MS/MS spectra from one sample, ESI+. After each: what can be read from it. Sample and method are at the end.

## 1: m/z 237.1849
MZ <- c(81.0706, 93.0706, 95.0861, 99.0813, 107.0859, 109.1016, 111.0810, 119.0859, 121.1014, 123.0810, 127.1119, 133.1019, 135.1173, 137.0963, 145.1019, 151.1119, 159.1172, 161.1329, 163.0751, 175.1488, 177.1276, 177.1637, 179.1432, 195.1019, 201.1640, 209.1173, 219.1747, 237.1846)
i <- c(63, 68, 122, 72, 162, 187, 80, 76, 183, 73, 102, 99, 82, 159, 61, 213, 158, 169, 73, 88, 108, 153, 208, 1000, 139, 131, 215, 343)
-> Ion formula C15H25O2+; adduct and structure open. Estimated probability 1.00. Observed at 554 s.
Fragment ions: m/z 237.1846 C15H25O2+ (precursor); m/z 219.1747 C15H23O+ (H2O lost); m/z 201.1640 C15H21+ (2 H2O lost); m/z 179.1432 C12H19O+ (C3H6O lost); m/z 177.1637 C13H21+ (C2H4O2 lost); m/z 177.1276 C12H17O+ (C3H8O lost); m/z 175.1488 C13H19+ (C2H6O2 lost); m/z 161.1329 C12H17+ (C3H8O2 lost); m/z 159.1172 C12H15+ (C3H10O2 lost); m/z 151.1119 C10H15O+ (C5H10O lost); m/z 137.0963 C9H13O+ (C6H12O lost); m/z 135.1173 C10H15+ (C5H10O2 lost); m/z 133.1019 C10H13+ (C5H12O2 lost); m/z 127.1119 C8H15O+ (C7H10O lost); m/z 123.0810 C8H11O+ (C7H14O lost); m/z 121.1014 C9H13+ (C6H12O2 lost); m/z 119.0859 C9H11+ (C6H14O2 lost); m/z 111.0810 C7H11O+ (C8H14O lost); m/z 109.1016 C8H13+ (C7H12O2 lost); m/z 107.0859 C8H11+ (C7H14O2 lost); m/z 99.0813 C6H11O+ (C9H14O lost); m/z 95.0861 C7H11+ (C8H14O2 lost); m/z 93.0706 C7H9+ (C8H16O2 lost); m/z 81.0706 C6H9+ (C9H16O2 lost)

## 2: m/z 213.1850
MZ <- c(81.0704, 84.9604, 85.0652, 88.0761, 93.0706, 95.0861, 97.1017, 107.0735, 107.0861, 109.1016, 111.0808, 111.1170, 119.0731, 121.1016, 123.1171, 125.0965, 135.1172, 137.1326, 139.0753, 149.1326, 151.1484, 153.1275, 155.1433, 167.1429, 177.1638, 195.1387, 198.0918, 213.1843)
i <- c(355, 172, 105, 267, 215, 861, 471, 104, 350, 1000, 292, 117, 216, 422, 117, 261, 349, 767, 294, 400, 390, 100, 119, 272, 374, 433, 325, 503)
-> Likely formula C13H24O2 ([M+H]+, ion C13H25O2+). Estimated probability 0.86. Observed at 558 s.
Fragment ions: m/z 213.1843 C13H25O2+ (precursor); m/z 177.1638 C13H21+ (2 H2O lost); m/z 167.1429 C11H19O+ (C2H6O lost); m/z 155.1433 C10H19O+ (C3H6O lost); m/z 153.1275 C10H17O+ (C3H8O lost); m/z 151.1484 C11H19+ (C2H6O2 lost); m/z 149.1326 C11H17+ (C2H8O2 lost); m/z 137.1326 C10H17+ (C3H8O2 lost); m/z 135.1172 C10H15+ (C3H10O2 lost); m/z 125.0965 C8H13O+ (C5H12O lost); m/z 123.1171 C9H15+ (C4H10O2 lost); m/z 111.1170 C8H15+ (C5H10O2 lost); m/z 111.0808 C7H11O+ (C6H14O lost); m/z 109.1016 C8H13+ (C5H12O2 lost); m/z 107.0861 C8H11+ (C5H14O2 lost); m/z 97.1017 C7H13+ (C6H12O2 lost); m/z 95.0861 C7H11+ (C6H14O2 lost); m/z 93.0706 C7H9+ (C6H16O2 lost); m/z 85.0652 C5H9O+ (C8H16O lost); m/z 81.0704 C6H9+ (C7H16O2 lost)

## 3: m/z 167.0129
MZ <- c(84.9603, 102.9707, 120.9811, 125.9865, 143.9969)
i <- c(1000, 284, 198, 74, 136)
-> Likely inorganic or metal-containing ion. Estimated probability 0.80. Observed at 560 s.

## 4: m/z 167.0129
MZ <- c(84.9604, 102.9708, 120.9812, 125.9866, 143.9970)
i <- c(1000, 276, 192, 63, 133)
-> Likely inorganic or metal-containing ion. Estimated probability 0.80. Observed at 566 s.

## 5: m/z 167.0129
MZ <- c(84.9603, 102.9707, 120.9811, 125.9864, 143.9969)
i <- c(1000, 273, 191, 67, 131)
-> Likely inorganic or metal-containing ion. Estimated probability 0.80. Observed at 571 s.

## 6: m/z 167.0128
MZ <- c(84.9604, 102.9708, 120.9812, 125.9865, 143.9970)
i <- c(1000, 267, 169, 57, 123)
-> Likely inorganic or metal-containing ion. Estimated probability 0.80. Observed at 578 s.

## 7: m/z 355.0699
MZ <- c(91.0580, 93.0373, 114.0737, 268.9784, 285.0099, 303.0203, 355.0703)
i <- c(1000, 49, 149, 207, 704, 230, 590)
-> Likely siloxane background ion. This scan alone may not settle the call. Estimated probability 0.93. Observed at 581 s.

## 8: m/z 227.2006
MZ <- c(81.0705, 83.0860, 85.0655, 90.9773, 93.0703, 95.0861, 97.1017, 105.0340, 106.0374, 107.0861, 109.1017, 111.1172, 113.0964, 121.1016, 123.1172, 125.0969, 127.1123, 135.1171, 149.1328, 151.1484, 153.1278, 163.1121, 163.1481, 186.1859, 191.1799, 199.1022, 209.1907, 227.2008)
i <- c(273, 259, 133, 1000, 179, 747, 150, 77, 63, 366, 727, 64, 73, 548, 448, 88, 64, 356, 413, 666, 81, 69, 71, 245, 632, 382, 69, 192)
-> Likely formula C14H26O2 ([M+H]+, ion C14H27O2+). Estimated probability 0.95. Observed at 586 s.
Fragment ions: m/z 227.2008 C14H27O2+ (precursor); m/z 209.1907 C14H25O+ (H2O lost); m/z 191.1799 C14H23+ (2 H2O lost); m/z 163.1481 C12H19+ (C2H8O2 lost); m/z 153.1278 C10H17O+ (C4H10O lost); m/z 151.1484 C11H19+ (C3H8O2 lost); m/z 149.1328 C11H17+ (C3H10O2 lost); m/z 127.1123 C8H15O+ (C6H12O lost); m/z 125.0969 C8H13O+ (C6H14O lost); m/z 123.1172 C9H15+ (C5H12O2 lost); m/z 121.1016 C9H13+ (C5H14O2 lost); m/z 113.0964 C7H13O+ (C7H14O lost); m/z 111.1172 C8H15+ (C6H12O2 lost); m/z 109.1017 C8H13+ (C6H14O2 lost); m/z 107.0861 C8H11+ (C6H16O2 lost); m/z 97.1017 C7H13+ (C7H14O2 lost); m/z 95.0861 C7H11+ (C7H16O2 lost); m/z 93.0703 C7H9+ (C7H18O2 lost); m/z 85.0655 C5H9O+ (C9H18O lost); m/z 83.0860 C6H11+ (C8H16O2 lost); m/z 81.0705 C6H9+ (C8H18O2 lost)

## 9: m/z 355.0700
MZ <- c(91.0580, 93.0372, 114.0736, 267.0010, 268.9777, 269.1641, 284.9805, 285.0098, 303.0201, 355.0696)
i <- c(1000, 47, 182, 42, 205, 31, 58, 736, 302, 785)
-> Likely siloxane background ion. This scan alone may not settle the call. Estimated probability 0.93. Observed at 587 s.

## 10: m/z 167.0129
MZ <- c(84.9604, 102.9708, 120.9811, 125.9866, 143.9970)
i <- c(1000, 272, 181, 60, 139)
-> Likely inorganic or metal-containing ion. Estimated probability 0.80. Observed at 590 s.

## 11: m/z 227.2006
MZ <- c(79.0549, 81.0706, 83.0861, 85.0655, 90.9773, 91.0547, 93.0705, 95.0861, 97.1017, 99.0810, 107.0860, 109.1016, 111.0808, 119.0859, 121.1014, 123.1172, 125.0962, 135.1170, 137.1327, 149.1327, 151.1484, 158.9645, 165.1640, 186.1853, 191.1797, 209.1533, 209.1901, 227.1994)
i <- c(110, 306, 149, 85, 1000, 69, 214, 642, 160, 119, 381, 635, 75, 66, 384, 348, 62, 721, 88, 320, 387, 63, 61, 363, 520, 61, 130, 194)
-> Likely formula C14H26O2 ([M+H]+, ion C14H27O2+). Estimated probability 0.96. Observed at 592 s.
Fragment ions: m/z 227.1994 C14H27O2+ (precursor); m/z 209.1901 C14H25O+ (H2O lost); m/z 191.1797 C14H23+ (2 H2O lost); m/z 165.1640 C12H21+ (C2H6O2 lost); m/z 151.1484 C11H19+ (C3H8O2 lost); m/z 149.1327 C11H17+ (C3H10O2 lost); m/z 137.1327 C10H17+ (C4H10O2 lost); m/z 125.0962 C8H13O+ (C6H14O lost); m/z 123.1172 C9H15+ (C5H12O2 lost); m/z 121.1014 C9H13+ (C5H14O2 lost); m/z 119.0859 C9H11+ (C5H16O2 lost); m/z 111.0808 C7H11O+ (C7H16O lost); m/z 109.1016 C8H13+ (C6H14O2 lost); m/z 107.0860 C8H11+ (C6H16O2 lost); m/z 99.0810 C6H11O+ (C8H16O lost); m/z 97.1017 C7H13+ (C7H14O2 lost); m/z 95.0861 C7H11+ (C7H16O2 lost); m/z 93.0705 C7H9+ (C7H18O2 lost); m/z 91.0547 C7H7+ (C7H20O2 lost); m/z 85.0655 C5H9O+ (C9H18O lost); m/z 83.0861 C6H11+ (C8H16O2 lost); m/z 81.0706 C6H9+ (C8H18O2 lost); m/z 79.0549 C6H7+ (C8H20O2 lost)

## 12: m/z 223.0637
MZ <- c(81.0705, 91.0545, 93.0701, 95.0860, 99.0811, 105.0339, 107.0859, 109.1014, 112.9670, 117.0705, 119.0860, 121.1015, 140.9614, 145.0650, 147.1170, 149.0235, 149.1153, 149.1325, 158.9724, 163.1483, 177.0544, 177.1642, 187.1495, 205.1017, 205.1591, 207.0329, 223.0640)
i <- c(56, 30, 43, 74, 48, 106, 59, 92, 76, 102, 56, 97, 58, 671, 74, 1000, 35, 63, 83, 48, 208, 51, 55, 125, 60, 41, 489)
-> By mass alone: 119.0860 C9H11+, 117.0705 C9H9+, 107.0859 C8H11+, 95.0860 C7H11+, 81.0705 C6H9+. Observed at 596 s.

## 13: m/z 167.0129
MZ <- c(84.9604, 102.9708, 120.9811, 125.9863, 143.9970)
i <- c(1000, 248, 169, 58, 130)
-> Likely inorganic or metal-containing ion. Estimated probability 0.80. Observed at 599 s.

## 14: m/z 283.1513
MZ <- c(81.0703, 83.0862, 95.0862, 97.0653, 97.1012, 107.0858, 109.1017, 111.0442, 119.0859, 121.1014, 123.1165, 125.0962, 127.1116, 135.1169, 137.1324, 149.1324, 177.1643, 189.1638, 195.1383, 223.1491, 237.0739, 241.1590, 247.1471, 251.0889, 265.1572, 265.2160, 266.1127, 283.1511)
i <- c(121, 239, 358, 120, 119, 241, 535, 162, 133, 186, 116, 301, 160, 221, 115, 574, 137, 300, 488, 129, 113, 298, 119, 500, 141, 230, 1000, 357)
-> Ion formula probably C13H24NaO5+. This ion alone may not settle the call. Estimated probability 0.84. Observed at 608 s.
Fragment ions: m/z 283.1511 C13H24NaO5+ (precursor); m/z 195.1383 C12H19O2+ (CH5NaO3 lost); m/z 149.1324 C11H17+ (C2H7NaO5 lost); m/z 137.1324 C10H17+ (C3H7NaO5 lost); m/z 135.1169 C10H15+ (C3H9NaO5 lost); m/z 127.1116 C8H15O+ (C5H9NaO4 lost); m/z 125.0962 C8H13O+ (C5H11NaO4 lost); m/z 123.1165 C9H15+ (C4H9NaO5 lost); m/z 121.1014 C9H13+ (C4H11NaO5 lost); m/z 119.0859 C9H11+ (C4H13NaO5 lost); m/z 111.0442 C6H7O2+ (C7H17NaO3 lost); m/z 109.1017 C8H13+ (C5H11NaO5 lost); m/z 107.0858 C8H11+ (C5H13NaO5 lost); m/z 97.1012 C7H13+ (C6H11NaO5 lost); m/z 97.0653 C6H9O+ (C7H15NaO4 lost); m/z 95.0862 C7H11+ (C6H13NaO5 lost); m/z 83.0862 C6H11+; m/z 81.0703 C6H9+

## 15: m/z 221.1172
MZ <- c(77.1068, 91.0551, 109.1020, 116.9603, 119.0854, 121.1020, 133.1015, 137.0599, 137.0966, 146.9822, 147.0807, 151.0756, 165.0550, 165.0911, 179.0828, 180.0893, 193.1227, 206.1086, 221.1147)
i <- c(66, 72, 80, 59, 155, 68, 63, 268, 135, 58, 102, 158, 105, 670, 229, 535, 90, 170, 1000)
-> Precursor loses CO to 193.1227, C4H8 to 165.0550. By mass alone: 137.0966 C9H13O+, 133.1015 C10H13+, 119.0854 C9H11+, 109.1020 C8H13+. Observed at 613 s.

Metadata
Source given for the study: environmental samples
Mass spectrometer: Q Exactive
Study design: Marine dissolved organic matter from surface seawater at a pier was analysed by two-dimensional LC-MS/MS. Fractions from the first-dimension separation and pooled samples were measured, with blanks for background.
Setting: surface seawater, pier
Material: seawater dissolved organic matter
Method: acidic mobile phase
Project: 2D-DOM I
